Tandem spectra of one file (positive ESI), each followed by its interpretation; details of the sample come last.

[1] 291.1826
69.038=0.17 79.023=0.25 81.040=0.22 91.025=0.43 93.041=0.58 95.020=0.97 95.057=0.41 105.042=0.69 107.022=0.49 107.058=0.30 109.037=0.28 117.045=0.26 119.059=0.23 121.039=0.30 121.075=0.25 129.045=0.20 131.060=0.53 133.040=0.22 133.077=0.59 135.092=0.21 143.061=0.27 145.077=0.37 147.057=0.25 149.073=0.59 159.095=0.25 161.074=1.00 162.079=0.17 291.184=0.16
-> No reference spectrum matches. No confident formula. Fragments with one fitting formula: 131.060 C8H7N2+, 129.045 C8H5N2+, 117.045 C7H5N2+. Elutes at 5.4 min.

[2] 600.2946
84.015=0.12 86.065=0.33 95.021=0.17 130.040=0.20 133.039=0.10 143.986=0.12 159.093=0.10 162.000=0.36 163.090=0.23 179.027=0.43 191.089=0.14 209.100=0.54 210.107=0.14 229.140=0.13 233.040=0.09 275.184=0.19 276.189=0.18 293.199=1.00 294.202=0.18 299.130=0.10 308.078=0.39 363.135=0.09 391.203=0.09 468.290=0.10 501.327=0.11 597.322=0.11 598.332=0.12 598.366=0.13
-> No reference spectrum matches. No confident formula. Precursor loses C12H20O10 to 276.189. Fragments with one fitting formula: 130.040 C7H4N3+. Elutes at 3.6 min.

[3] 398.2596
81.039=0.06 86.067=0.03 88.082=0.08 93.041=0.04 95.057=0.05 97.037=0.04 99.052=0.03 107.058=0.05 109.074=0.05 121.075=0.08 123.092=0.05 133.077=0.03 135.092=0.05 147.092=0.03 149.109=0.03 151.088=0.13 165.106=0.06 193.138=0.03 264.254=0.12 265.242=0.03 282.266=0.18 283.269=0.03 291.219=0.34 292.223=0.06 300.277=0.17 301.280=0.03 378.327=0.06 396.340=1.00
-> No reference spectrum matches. No confident formula. Fragments with one fitting formula: 123.092 C7H11N2+, 121.075 C7H9N2+. Elutes at 4.5 min.

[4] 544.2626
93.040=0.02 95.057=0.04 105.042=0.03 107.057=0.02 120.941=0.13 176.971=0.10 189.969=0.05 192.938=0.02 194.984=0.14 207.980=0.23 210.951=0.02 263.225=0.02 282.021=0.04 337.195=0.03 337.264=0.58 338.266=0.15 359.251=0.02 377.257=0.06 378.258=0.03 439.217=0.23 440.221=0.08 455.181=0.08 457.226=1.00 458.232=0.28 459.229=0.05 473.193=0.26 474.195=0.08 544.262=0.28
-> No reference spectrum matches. Candidate ion formulas, none certain: C29H36F2N3O5+ 0.14. Elutes at 4.7 min.

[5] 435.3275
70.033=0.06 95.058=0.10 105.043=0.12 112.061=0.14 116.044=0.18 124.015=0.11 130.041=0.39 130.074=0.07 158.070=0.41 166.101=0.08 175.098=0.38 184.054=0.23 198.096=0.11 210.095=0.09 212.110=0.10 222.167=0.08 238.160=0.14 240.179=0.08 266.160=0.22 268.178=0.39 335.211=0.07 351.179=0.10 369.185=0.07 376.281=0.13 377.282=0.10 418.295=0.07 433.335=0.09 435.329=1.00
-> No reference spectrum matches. No confident formula. Elutes at 4.6 min.

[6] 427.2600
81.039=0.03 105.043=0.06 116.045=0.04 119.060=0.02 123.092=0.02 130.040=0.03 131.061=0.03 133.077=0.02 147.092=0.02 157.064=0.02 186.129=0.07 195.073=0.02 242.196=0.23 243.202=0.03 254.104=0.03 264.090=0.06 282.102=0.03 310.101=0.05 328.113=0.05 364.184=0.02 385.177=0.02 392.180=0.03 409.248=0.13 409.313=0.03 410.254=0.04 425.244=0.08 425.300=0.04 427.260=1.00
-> Tentative composition C25H35N2O4+. Elutes at 3.9 min.

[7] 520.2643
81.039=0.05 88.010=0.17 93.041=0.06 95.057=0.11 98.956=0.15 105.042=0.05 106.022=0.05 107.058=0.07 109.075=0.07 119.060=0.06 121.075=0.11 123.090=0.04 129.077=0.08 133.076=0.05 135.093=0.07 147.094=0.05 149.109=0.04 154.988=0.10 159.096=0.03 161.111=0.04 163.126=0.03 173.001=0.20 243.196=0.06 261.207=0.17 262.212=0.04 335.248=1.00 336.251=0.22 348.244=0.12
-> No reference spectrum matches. No confident formula. Fragments with one fitting formula: 121.075 C7H9N2+, 119.060 C7H7N2+. Elutes at 4.6 min.

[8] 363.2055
70.032=0.04 71.017=0.02 81.039=0.03 95.056=0.03 105.043=0.02(C4H6N2Na+) 109.075=0.03(C6H9N2+) 121.040=0.02(C6H5N2O+) 121.076=0.03(C7H9N2+) 130.040=0.03 133.077=0.04(C8H9N2+) 135.094=0.06 145.078=0.03 147.089=0.02(C7H12N2Na+) 155.084=0.03 155.120=0.03 159.094=0.02 177.107=0.02 205.139=0.03 292.213=0.04 313.166=0.03 331.177=0.47(C20H24N2NaO+ loss of CH4O) 332.182=0.07 333.186=0.02 337.193=0.02 360.281=0.03 361.191=0.04 361.279=0.03 363.205=1.00(precursor)
-> Ion C21H28N2NaO2+, likely [M+Na]+ of C21H28N2O2; structure open. This ion alone may not settle the call. (p = 0.70). Elutes at 4.2 min.

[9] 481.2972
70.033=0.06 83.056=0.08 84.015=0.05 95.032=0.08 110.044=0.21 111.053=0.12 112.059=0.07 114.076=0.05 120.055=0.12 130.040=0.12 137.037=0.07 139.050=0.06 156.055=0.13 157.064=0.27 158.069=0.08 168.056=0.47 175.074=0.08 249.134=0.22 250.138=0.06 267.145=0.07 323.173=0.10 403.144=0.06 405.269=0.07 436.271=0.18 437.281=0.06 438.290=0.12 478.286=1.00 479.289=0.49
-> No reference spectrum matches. No confident formula. Precursor loses HNCO to 438.290. Fragments with one fitting formula: 156.055 C9H6N3+, 139.050 C6H7N2O2+. Elutes at 3.2 min.

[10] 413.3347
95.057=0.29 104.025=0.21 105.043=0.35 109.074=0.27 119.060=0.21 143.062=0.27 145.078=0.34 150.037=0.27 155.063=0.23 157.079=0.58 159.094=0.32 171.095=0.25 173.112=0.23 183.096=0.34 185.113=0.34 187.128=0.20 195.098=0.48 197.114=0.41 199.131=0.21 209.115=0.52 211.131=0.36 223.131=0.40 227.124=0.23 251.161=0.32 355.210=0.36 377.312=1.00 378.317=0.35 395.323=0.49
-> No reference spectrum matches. No confident formula. Precursor loses H2O to 395.323, 2 H2O to 377.312. Fragments with one fitting formula: 119.060 C7H7N2+. Elutes at 5.6 min.

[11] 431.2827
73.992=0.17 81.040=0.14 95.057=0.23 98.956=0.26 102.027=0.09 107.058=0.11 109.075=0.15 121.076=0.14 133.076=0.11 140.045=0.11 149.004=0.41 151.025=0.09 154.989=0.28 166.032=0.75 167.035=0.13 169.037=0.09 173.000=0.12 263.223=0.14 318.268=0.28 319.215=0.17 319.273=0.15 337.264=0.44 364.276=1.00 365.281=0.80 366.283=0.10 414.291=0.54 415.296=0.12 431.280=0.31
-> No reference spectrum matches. No confident formula. Fragments with one fitting formula: 140.045 C5H6N3O2+, 133.076 C8H9N2+, 121.076 C7H9N2+, 109.075 C6H9N2+. Elutes at 5.1 min.

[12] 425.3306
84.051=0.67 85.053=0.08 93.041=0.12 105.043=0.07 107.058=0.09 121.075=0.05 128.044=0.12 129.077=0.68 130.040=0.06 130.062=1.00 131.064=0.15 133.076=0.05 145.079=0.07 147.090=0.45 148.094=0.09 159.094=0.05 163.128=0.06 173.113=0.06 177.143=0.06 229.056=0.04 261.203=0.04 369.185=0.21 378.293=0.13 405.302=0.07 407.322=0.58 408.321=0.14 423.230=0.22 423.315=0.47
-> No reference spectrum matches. No confident formula. Fragments with one fitting formula: 133.076 C8H9N2+, 130.040 C7H4N3+. Elutes at 4.1 min.

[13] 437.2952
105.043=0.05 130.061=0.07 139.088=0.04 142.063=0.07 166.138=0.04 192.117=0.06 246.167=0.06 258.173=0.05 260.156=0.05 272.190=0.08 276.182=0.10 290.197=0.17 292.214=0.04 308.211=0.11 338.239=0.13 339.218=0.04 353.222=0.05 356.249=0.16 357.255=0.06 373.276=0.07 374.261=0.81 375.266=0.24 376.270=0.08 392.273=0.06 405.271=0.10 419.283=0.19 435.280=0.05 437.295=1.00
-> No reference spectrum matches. Candidate ion formulas, none certain: C23H41N4O2S+ 0.08. Precursor loses H2O to 419.283. Elutes at 3.9 min.

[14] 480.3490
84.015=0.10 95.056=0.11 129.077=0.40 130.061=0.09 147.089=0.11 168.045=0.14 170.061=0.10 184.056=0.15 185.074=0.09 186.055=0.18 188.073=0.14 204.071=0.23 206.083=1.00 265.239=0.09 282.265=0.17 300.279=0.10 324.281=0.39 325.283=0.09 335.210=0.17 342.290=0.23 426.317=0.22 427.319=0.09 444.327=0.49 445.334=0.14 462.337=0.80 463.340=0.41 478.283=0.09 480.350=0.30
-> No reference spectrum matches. No confident formula. Precursor loses H2O to 462.337, 2 H2O to 444.327, 3 H2O to 426.317. Elutes at 4.5 min.

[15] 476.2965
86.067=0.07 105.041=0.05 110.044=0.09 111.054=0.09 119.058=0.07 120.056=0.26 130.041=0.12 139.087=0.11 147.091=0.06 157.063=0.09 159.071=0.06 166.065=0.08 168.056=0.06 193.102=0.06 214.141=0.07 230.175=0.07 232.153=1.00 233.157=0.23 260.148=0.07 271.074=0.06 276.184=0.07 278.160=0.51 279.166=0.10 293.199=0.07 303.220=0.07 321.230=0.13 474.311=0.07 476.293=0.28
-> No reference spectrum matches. No confident formula. Fragments with one fitting formula: 147.091 C9H11N2+, 139.087 C7H11N2O+. Elutes at 3.9 min.

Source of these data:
Source: Coprinopsis atramentaria
Mass spectrometer: impact HD
Setting: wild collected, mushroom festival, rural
Extract: methanol
Material: mushroom fruiting body tissue
Title: Mount Pisgah Mushrooms 2019 Samples
